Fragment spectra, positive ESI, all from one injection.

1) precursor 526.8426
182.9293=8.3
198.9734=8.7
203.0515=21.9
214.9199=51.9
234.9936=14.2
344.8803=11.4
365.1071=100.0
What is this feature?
Reads as inorganic or metal-containing ion. This scan alone may not settle the call. It comes off at 0.6 min.

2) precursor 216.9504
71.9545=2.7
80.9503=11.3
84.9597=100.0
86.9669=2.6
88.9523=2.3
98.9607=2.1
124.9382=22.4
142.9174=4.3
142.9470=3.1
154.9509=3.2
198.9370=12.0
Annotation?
Reads as inorganic or metal-containing ion. It comes off at 0.6 min.

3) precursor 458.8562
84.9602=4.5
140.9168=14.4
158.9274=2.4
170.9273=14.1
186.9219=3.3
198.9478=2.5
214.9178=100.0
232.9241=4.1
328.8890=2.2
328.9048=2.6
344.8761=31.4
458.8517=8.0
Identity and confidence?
Reads as inorganic or metal-containing ion. It comes off at 0.6 min.

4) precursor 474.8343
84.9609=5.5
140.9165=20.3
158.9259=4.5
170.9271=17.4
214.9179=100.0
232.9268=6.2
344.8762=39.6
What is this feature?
Reads as inorganic or metal-containing ion. It comes off at 0.6 min.

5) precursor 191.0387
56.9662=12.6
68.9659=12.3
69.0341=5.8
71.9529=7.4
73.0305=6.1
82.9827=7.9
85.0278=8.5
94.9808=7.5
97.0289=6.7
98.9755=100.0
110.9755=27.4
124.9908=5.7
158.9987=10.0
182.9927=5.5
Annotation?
Likely calcium adduct ion: CaC6H14NOCl+. It comes off at 0.7 min.

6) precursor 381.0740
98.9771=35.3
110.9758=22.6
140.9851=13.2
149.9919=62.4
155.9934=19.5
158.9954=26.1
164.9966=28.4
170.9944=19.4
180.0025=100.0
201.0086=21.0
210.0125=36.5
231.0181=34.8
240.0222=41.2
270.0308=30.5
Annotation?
Likely calcium adduct ion: CaC9H25O11S+. It comes off at 0.6 min.

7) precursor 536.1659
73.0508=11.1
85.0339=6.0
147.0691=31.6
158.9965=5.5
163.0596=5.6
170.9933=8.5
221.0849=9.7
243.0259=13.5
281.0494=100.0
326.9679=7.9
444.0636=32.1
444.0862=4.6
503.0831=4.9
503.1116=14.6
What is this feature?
Reads as siloxane background ion. This scan alone may not settle the call. It comes off at 0.8 min.

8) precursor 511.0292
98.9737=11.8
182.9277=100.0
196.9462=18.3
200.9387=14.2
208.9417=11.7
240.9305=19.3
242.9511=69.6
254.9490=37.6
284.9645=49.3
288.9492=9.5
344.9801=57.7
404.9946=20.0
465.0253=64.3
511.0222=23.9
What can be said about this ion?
Reads as inorganic or metal-containing ion. It comes off at 0.6 min.

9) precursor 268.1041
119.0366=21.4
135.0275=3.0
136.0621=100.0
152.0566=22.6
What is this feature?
Tentatively Adenosine, Nc1ncnc2c1ncn2C1OC(CO)C(O)C1O or a related isomer (C10H13N5O4, [M+H]+). It comes off at 1.0 min.
Fragment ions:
m/z 136.0621 C5H6N5+ (loss of C5H8O4)
m/z 152.0566 C5H6N5O+ (loss of C5H8O3)
Ranked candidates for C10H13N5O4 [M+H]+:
0.37 Adenosine, Nc1ncnc2c1ncn2C1OC(CO)C(O)C1O
0.63 not listed

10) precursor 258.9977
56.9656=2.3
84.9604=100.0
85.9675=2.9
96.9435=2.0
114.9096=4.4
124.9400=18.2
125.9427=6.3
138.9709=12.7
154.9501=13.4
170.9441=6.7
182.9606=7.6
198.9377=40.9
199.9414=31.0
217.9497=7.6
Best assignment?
Reads as inorganic or metal-containing ion. It comes off at 0.6 min.

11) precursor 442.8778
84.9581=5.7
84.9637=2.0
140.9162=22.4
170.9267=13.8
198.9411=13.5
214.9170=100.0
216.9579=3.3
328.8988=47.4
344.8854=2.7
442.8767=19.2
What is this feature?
Reads as inorganic or metal-containing ion. It comes off at 0.6 min.

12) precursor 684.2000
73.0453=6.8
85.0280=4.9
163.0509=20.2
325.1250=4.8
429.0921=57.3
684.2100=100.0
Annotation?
Reads as siloxane background ion. This scan alone may not settle the call. It comes off at 0.9 min.

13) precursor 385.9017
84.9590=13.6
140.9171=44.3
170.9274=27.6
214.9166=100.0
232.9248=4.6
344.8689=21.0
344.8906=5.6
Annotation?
Reads as inorganic or metal-containing ion. It comes off at 0.6 min.

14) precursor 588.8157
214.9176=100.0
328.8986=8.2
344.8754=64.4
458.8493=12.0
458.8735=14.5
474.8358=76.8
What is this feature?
Reads as inorganic or metal-containing ion. It comes off at 0.6 min.

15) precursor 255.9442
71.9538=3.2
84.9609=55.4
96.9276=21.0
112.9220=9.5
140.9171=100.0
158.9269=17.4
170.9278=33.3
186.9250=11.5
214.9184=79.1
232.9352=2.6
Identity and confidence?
Reads as inorganic or metal-containing ion. It comes off at 0.6 min.

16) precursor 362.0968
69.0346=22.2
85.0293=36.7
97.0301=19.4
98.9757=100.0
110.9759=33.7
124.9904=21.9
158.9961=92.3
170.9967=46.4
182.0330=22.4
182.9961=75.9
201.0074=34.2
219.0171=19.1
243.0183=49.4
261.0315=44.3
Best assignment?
Neutral losses: C6H12O6 to 182.0330. Small ions: 85.0293 C4H5O2+, 69.0346 C4H5O+. It comes off at 0.6 min.

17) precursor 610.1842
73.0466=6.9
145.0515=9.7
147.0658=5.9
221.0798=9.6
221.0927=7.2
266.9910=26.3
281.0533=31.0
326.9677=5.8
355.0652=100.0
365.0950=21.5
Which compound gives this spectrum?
Reads as siloxane background ion. This scan alone may not settle the call. It comes off at 0.8 min.

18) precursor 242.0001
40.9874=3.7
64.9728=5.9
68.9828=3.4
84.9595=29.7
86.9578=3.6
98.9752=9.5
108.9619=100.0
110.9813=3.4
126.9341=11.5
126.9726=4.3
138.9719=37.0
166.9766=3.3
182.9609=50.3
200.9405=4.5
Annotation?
Reads as inorganic or metal-containing ion. It comes off at 0.6 min.

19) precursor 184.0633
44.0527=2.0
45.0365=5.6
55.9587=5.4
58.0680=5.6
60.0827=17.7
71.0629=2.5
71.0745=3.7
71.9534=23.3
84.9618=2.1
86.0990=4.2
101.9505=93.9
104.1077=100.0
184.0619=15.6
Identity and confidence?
Ion formula C5H14NO4S+; adduct and structure open. This scan alone may not settle the call. Much of the strong signal is not assigned to this ion. It comes off at 0.7 min.

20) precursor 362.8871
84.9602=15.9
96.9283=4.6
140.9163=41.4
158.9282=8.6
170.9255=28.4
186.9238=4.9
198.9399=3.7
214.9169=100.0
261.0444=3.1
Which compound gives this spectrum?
Reads as inorganic or metal-containing ion. It comes off at 0.6 min.

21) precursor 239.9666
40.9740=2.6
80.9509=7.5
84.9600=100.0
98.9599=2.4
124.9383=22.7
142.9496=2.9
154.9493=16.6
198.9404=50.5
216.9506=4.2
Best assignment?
Reads as inorganic or metal-containing ion. It comes off at 0.6 min.

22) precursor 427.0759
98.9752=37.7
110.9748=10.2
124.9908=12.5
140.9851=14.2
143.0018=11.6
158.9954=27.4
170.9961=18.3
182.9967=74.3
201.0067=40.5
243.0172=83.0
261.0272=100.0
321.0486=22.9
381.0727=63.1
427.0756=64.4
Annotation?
Neutral losses: CH2O2 to 381.0727. It comes off at 0.6 min.

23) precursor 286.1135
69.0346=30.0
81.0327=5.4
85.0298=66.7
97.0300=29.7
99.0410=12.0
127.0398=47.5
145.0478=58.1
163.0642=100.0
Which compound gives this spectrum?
Small ions: 85.0298 C4H5O2+, 69.0346 C4H5O+. It comes off at 0.8 min.

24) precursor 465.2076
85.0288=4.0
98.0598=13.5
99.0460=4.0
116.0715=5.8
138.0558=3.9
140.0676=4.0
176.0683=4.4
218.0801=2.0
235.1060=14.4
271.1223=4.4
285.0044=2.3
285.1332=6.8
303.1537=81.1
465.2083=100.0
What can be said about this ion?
Tentatively COC1=C(NC(CCC(N)=O)COC2OC(CO)C(O)C(O)C2O)CC(O)(CO)CC1=O or a related isomer (C19H32N2O11, [M+H]+). It comes off at 0.7 min.
Fragment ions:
m/z 85.0288 C4H5O2+
m/z 98.0598 C5H8NO+
m/z 116.0715 C5H10NO2+
m/z 138.0558 C7H8NO2+
m/z 285.1332 C14H21O6+ (loss of C5H12N2O5)
m/z 303.1537 C13H23N2O6+ (loss of C6H10O5)
m/z 465.2083 precursor
Ranked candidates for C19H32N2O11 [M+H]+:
0.38 COC1=C(NC(CCC(N)=O)COC2OC(CO)C(O)C(O)C2O)CC(O)(CO)CC1=O
0.18 COC1=C(NC(CCC(N)=O)COC2C(CO)OC(O)C(O)C2O)CC(O)(CO)CC1=O
0.03 COC1=C(NC(CO)CCC(N)=O)CC(CO)(OC2C(CO)OC(O)C(O)C2O)CC1=O
0.41 not listed

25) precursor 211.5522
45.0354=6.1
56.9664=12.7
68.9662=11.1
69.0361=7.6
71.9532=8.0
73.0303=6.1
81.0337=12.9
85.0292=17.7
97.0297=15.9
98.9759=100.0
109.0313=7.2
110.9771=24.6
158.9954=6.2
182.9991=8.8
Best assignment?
Unassigned. It comes off at 0.6 min.

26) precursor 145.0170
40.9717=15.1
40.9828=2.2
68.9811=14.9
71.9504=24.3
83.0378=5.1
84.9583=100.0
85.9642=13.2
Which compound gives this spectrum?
Reads as inorganic or metal-containing ion. It comes off at 0.6 min.

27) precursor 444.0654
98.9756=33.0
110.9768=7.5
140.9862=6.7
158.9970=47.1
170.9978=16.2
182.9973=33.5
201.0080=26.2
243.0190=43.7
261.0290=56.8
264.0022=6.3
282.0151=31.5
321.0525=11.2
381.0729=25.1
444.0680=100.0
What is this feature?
Neutral losses: C6H10O5 to 282.0151, C6H12O6 to 264.0022. It comes off at 0.7 min.

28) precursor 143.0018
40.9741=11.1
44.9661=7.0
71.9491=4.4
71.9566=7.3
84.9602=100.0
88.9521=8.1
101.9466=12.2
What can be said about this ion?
Reads as inorganic or metal-containing ion. It comes off at 0.6 min.

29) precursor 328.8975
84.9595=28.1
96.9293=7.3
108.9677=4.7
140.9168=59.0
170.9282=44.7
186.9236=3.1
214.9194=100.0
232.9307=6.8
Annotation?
Reads as inorganic or metal-containing ion. It comes off at 0.6 min.

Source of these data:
MS platform: TripleTOF 5600
Study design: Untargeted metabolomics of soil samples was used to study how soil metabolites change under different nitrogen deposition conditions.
Run type: pooled QC
Method: positive mode, TripleTOF 5600
Study: Nitrogen deposition soil samples
